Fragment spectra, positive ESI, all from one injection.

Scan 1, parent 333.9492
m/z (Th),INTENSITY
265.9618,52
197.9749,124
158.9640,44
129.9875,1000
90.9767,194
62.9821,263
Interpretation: Likely inorganic or metal-containing ion. Estimated probability 0.80. RT 669 s.

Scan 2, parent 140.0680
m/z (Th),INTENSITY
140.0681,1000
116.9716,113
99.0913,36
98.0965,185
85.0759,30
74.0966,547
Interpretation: No confident match or formula. RT 669 s.

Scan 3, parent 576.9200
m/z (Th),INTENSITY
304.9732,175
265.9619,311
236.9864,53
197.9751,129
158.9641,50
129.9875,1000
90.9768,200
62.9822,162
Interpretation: Likely inorganic or metal-containing ion. Estimated probability 0.80. RT 670 s.

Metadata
Instrument: Q Exactive
Run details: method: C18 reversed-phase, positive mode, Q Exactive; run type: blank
Data set: SEED - Hyperbaric
Accession: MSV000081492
